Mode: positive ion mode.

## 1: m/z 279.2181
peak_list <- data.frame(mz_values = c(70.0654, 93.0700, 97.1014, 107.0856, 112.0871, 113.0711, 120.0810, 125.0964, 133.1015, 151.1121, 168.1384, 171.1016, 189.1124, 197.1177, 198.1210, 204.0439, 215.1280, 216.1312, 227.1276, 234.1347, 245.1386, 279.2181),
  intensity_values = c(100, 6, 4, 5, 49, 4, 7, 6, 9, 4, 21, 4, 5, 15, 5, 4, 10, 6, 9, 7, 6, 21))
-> Formula candidates: C15H27N4O+ (score 0.29, explains 63%). Small ions: 168.1384 C10H18NO+, 120.0810 C8H10N+, 112.0871 C5H10N3+, 70.0654 C4H8N+. RT 2.9 min.

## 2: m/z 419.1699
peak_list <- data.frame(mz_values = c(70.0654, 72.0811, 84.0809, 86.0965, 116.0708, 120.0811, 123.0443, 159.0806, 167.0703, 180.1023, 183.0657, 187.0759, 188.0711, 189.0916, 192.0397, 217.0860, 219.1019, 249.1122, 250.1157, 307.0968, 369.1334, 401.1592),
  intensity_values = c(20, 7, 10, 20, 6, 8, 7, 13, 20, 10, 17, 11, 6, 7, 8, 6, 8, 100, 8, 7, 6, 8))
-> Small ions: 123.0443 C7H7O2+, 120.0811 C8H10N+, 116.0708 C5H10NO2+, 86.0965 C5H12N+, 84.0809 C5H10N+, 72.0811 C4H10N+, 70.0654 C4H8N+. RT 2.9 min.

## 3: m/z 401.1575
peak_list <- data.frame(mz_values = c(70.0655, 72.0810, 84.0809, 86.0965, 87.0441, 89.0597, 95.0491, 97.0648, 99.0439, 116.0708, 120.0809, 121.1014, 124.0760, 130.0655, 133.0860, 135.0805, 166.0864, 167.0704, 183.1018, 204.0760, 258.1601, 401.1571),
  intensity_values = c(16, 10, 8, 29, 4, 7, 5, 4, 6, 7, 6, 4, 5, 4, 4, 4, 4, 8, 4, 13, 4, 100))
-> Small ions: 135.0805 C9H11O+, 133.0860 C6H13O3+, 130.0655 C9H8N+, 124.0760 C7H10NO+, 121.1014 C9H13+, 120.0809 C8H10N+, 116.0708 C5H10NO2+, 99.0439 C5H7O2+, 97.0648 C6H9O+, 95.0491 C6H7O+, 89.0597 C4H9O2+, 87.0441 C4H7O2+, 86.0965 C5H12N+, 84.0809 C5H10N+, 72.0810 C4H10N+, 70.0655 C4H8N+. RT 2.9 min.

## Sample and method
Organism or sample type: Homo sapiens
Instrument: Q Exactive
Study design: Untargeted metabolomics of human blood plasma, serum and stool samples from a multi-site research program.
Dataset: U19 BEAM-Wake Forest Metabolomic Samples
